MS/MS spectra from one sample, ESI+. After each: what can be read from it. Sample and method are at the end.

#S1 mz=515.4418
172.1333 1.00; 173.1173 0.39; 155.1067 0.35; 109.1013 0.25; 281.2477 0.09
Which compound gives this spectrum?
Candidate ion formulas, none certain: C29H59N2O5+ 0.79. If C29H59N2O5+: fragment formulas: 281.2477 C18H33O2+, 173.1173 C9H17O3+, 172.1333 C9H18NO2+, 155.1067 C9H15O2+, 109.1013 C8H13+. It comes off at 660 s.

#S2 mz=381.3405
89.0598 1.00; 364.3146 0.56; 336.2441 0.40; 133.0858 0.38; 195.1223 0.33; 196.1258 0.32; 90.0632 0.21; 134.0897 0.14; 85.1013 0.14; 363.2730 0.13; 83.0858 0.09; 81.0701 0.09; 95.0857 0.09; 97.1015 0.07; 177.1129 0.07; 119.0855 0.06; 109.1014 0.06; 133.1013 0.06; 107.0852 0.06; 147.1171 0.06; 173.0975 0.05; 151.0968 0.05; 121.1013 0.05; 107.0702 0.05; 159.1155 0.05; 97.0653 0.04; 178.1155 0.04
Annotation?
Tentatively 3,6,9,12-Tetraoxatetracosan-1-ol, CCCCCCCCCCCCOCCOCCOCCOCCO or a related isomer (C20H42O5, [M+NH4]+). What was isolated is the M+1 isotope of that ion. Estimated probability 0.51. It comes off at 661 s.

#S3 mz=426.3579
219.1746 1.00 C15H23O+; 89.0596 0.06; 102.1279 0.06; 250.1357 0.05; 251.1392 0.05; 276.0337 0.05; 247.1474 0.04; 75.1000 0.04
What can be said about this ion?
C25H48NO4+; most likely C25H44O4 as [M+NH4]+. No structure assigned. Estimated probability 0.81. It comes off at 662 s.

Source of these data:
Source given for the study: environmental samples
Acquired on: Q Exactive
Study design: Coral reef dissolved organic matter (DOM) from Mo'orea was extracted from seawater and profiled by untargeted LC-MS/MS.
Method: Q Exactive LC-MS/MS, PPL extract
Material: seawater DOM (PPL extract)
Setting: coral reef, Mo'orea
Title: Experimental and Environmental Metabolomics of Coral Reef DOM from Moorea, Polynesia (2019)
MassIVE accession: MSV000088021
